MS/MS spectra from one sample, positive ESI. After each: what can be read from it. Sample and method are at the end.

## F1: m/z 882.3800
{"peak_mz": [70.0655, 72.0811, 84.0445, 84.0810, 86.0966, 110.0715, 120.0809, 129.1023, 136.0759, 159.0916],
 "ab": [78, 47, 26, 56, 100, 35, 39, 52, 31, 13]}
Low-mass fragments fit 159.0916 C10H11N2+, 136.0759 C8H10NO+, 120.0809 C8H10N+, 110.0715 C5H8N3+, 86.0966 C5H12N+, 84.0810 C5H10N+, 84.0445 C4H6NO+, 72.0811 C4H10N+, 70.0655 C4H8N+. Often a marker: 136.0759 (tyrosine immonium), 120.0809 (phenylalanine immonium), 110.0715 (histidine immonium); isomers are possible. Formula: undetermined. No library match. RT 4.6 min.

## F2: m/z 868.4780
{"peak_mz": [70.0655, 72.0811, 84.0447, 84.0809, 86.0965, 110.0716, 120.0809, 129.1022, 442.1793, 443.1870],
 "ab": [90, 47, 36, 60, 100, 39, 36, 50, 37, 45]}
Low-mass fragments fit 120.0809 C8H10N+, 86.0965 C5H12N+, 84.0809 C5H10N+, 84.0447 C4H6NO+, 72.0811 C4H10N+, 70.0655 C4H8N+. Often a marker: 120.0809 (phenylalanine immonium), 86.0965 (leucine or isoleucine immonium), 84.0809 (lysine or pipecolate immonium); isomers are possible. Formula: undetermined. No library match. RT 4.6 min.

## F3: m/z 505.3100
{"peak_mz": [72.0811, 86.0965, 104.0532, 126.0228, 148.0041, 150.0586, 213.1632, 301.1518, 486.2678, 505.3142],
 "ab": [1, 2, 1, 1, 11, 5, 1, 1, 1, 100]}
Low-mass fragments fit 86.0965 C5H12N+, 72.0811 C4H10N+. Formula: undetermined. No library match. RT 4.7 min.

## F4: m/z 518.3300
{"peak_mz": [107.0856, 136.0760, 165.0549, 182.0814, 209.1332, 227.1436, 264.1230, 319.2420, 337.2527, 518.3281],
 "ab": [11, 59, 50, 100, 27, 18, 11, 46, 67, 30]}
Best ion formula, uncertain: C33H44NO4+. Class: Steroids and steroid derivatives. Confidence 0.69. RT 4.7 min.
Peak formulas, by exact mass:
- 518.3281 precursor
- 337.2527 C24H33O+
- 319.2420 C24H31+
- 264.1230 C14H18NO4+
- 227.1436 C16H19O+
- 209.1332 C16H17+
- 182.0814 C9H12NO3+
- 165.0549 C9H9O3+
- 136.0760 C8H10NO+
- 107.0856 C8H11+

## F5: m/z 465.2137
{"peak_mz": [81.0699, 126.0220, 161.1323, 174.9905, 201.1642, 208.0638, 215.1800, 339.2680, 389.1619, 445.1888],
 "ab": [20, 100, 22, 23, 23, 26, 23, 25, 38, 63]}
Ranked ion formulas (unconfirmed): C25H29N4O5+, score 0.58. The first would be C25H28N4O5 as [M+H]+. If C25H29N4O5+: peaks explained: 389.1619 C22H21N4O3+, 215.1800 C16H23+, 201.1642 C15H21+, 161.1323 C12H17+, 81.0699 C6H9+. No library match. RT 5.0 min.

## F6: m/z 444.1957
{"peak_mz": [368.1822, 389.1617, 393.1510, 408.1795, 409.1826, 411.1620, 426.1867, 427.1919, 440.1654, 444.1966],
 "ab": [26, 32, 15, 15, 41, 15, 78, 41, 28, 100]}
Mass differences fit H2O to 426.1867. Formula: undetermined. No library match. RT 5.0 min.

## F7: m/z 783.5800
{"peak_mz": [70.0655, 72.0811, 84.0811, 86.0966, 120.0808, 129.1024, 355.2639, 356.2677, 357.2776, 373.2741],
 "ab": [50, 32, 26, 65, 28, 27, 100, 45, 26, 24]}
Low-mass fragments fit 120.0808 C8H10N+, 86.0966 C5H12N+, 84.0811 C5H10N+, 72.0811 C4H10N+, 70.0655 C4H8N+. Often a marker: 120.0808 (phenylalanine immonium), 86.0966 (leucine or isoleucine immonium), 84.0811 (lysine or pipecolate immonium); isomers are possible. Formula: undetermined. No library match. RT 5.1 min.

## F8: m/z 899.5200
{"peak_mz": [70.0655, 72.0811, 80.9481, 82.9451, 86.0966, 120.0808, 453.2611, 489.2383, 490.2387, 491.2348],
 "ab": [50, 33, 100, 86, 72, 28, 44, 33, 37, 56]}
Low-mass fragments fit 120.0808 C8H10N+, 86.0966 C5H12N+, 72.0811 C4H10N+, 70.0655 C4H8N+. Often a marker: 120.0808 (phenylalanine immonium), 86.0966 (leucine or isoleucine immonium), 70.0655 (proline immonium); isomers are possible. Formula: undetermined. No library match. RT 5.1 min.

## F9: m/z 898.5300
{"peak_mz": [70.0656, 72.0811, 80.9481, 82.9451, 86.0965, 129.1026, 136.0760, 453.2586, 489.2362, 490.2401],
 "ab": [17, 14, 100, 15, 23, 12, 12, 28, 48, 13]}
Low-mass fragments fit 136.0760 C8H10NO+, 86.0965 C5H12N+, 72.0811 C4H10N+, 70.0656 C4H8N+. Often a marker: 86.0965 (leucine or isoleucine immonium), 70.0656 (proline immonium); isomers are possible. Formula: undetermined. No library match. RT 5.2 min.

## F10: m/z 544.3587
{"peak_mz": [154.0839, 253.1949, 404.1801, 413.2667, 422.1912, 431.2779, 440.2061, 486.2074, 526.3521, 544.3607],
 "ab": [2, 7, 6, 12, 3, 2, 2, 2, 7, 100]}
Best ion formula, uncertain: C30H51NNaO6+. This scan alone may not settle the call. Confidence 0.75. RT 5.2 min.
Peak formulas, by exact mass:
- 544.3607 precursor
- 526.3521 C30H49NNaO5+ (loss of H2O)
- 413.2667 C24H38NaO4+
- 253.1949 C19H25+
- 154.0839 C6H13NNaO2+
Possible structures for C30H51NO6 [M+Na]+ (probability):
- Leucocholic acid, CC(C)CC(NC(=O)CCC(C)C1CCC2C3C(O)CC4CC(O)CCC4(C)C3CC(O)C12C)C(=O)O, p=8%
- Ile-CA, CCC(C)C(NC(=O)CCC(C)C1CCC2C3C(O)CC4CC(O)CCC4(C)C3CC(O)C12C)C(=O)O, p=6%
- none of these, p=86%

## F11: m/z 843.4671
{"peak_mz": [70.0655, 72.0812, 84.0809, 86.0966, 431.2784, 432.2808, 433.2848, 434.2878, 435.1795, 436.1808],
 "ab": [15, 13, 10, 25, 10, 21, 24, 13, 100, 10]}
Low-mass fragments fit 86.0966 C5H12N+, 84.0809 C5H10N+, 72.0812 C4H10N+, 70.0655 C4H8N+. Often a marker: 86.0966 (leucine or isoleucine immonium), 70.0655 (proline immonium); isomers are possible. Formula: undetermined. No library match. RT 5.2 min.

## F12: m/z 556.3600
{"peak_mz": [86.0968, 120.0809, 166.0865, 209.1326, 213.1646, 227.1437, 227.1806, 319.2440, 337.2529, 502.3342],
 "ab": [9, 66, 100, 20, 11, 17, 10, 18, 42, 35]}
[M+H]+ of C33H49NO6; best candidate, uncertain: Phe-CA, CC(CCC(=O)NC(Cc1ccccc1)C(=O)O)C1CCC2C3C(O)CC4CC(O)CCC4(C)C3CC(O)C12C. Class: Steroids and steroid derivatives. Confidence 0.53. RT 5.3 min.
Peak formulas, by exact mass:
- 502.3342 C33H44NO3+ (loss of 3 H2O)
- 337.2529 C24H33O+
- 227.1806 C17H23+
- 227.1437 C16H19O+
- 213.1646 C16H21+
- 209.1326 C16H17+
- 166.0865 C9H12NO2+
- 120.0809 C8H10N+
- 86.0968 C5H12N+
Possible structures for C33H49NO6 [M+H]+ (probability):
- Phe-CA, CC(CCC(=O)NC(Cc1ccccc1)C(=O)O)C1CCC2C3C(O)CC4CC(O)CCC4(C)C3CC(O)C12C, p=53%
- none of these, p=47%

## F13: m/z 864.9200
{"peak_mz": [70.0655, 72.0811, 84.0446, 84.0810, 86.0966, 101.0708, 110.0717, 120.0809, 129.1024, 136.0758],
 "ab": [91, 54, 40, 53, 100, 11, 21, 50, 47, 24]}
Low-mass fragments fit 136.0758 C8H10NO+, 120.0809 C8H10N+, 101.0708 C4H9N2O+, 86.0966 C5H12N+, 84.0810 C5H10N+, 84.0446 C4H6NO+, 72.0811 C4H10N+, 70.0655 C4H8N+. Often a marker: 136.0758 (tyrosine immonium), 120.0809 (phenylalanine immonium), 86.0966 (leucine or isoleucine immonium); isomers are possible. Formula: undetermined. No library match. RT 5.4 min.

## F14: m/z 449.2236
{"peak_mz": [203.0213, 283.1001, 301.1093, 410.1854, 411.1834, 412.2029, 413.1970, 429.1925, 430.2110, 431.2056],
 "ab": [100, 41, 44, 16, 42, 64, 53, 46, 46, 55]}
Formula: undetermined. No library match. RT 5.6 min.

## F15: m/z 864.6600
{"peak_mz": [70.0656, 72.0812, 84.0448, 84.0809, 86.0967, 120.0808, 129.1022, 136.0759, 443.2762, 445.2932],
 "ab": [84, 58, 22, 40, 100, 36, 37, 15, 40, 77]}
Low-mass fragments fit 136.0759 C8H10NO+, 120.0808 C8H10N+, 86.0967 C5H12N+, 84.0809 C5H10N+, 84.0448 C4H6NO+, 72.0812 C4H10N+, 70.0656 C4H8N+. Often a marker: 136.0759 (tyrosine immonium), 120.0808 (phenylalanine immonium), 86.0967 (leucine or isoleucine immonium); isomers are possible. Formula: undetermined. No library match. RT 5.7 min.

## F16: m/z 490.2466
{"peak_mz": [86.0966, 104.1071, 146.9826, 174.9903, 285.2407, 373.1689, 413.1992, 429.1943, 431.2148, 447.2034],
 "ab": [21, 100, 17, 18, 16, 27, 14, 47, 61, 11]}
Low-mass fragments fit 104.1071 C5H14NO+, 86.0966 C5H12N+. Often a marker: 104.1071 (choline); isomers are possible. Formula: undetermined. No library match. RT 5.7 min.

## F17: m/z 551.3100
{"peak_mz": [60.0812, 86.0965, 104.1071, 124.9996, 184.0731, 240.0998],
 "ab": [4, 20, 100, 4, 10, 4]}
Low-mass fragments fit 104.1071 C5H14NO+, 86.0965 C5H12N+. Often a marker: 104.1071 (choline); isomers are possible. Formula: undetermined. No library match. RT 6.0 min.

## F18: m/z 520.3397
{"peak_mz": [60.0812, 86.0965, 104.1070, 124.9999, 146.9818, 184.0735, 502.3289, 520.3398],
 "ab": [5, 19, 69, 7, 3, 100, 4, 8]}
C26H51NO7P+; most likely C26H50NO7P as [M+H]+. No structure assigned. Class: Glycerophospholipids. Confidence 0.95. RT 6.1 min.
Peak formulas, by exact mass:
- 520.3398 precursor
- 184.0735 C5H15NO4P+
- 124.9999 C2H6O4P+
- 104.1070 C5H14NO+
- 86.0965 C5H12N+
- 60.0812 C3H10N+

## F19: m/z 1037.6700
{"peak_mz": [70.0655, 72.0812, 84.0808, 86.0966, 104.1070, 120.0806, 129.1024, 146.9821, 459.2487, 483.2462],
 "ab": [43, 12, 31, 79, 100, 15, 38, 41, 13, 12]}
Low-mass fragments fit 120.0806 C8H10N+, 104.1070 C5H14NO+, 86.0966 C5H12N+, 84.0808 C5H10N+, 72.0812 C4H10N+, 70.0655 C4H8N+. Often a marker: 120.0806 (phenylalanine immonium), 104.1070 (choline), 84.0808 (lysine or pipecolate immonium); isomers are possible. Formula: undetermined. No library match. RT 6.1 min.

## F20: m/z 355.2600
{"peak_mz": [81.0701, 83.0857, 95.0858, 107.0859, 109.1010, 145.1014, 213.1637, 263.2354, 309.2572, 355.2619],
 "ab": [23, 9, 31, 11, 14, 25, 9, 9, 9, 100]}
Low-mass fragments fit 145.1014 C11H13+, 109.1010 C8H13+, 107.0859 C8H11+, 95.0858 C7H11+, 83.0857 C6H11+, 81.0701 C6H9+. Formula: undetermined. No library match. RT 6.4 min.

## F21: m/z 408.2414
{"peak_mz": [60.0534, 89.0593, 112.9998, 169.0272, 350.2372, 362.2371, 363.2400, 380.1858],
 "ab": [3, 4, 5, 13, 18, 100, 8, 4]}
Mass differences fit CH2O2 to 362.2371. Ranked ion formulas (unconfirmed): C22H35ClN3O2+, score 0.24. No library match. RT 6.9 min.

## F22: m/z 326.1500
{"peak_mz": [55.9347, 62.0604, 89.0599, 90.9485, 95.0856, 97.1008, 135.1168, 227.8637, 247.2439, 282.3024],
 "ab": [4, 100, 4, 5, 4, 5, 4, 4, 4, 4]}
Best ion formula, uncertain: C18H20N3O3+. This scan alone may not settle the call. Confidence 0.70. RT 7.6 min.
Peak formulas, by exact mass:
- 97.1008 C7H13+
- 95.0856 C7H11+
- 62.0604 C2H8NO+

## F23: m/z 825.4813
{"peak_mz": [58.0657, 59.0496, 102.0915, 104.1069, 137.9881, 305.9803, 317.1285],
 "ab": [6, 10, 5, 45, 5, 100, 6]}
Best ion formula, uncertain: C44H76KNaO8P+. This ion alone may not settle the call. Some main peaks are unassigned, so the spectrum may be mixed. RT 9.1 min.

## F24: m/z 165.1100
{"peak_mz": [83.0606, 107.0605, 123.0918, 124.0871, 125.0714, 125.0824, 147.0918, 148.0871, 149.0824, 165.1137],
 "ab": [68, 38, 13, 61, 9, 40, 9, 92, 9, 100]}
Possibly a dimer of the ion at 83.0606. Low-mass fragments fit 83.0606 C4H7N2+. Formula: undetermined. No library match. RT 11.8 min.

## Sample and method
Source: Mus musculus
Acquired on: Q Exactive
Method: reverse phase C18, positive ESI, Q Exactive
Extract: methanol-water (1:1)
Title: ABX 3D Mouse Plates 1-16
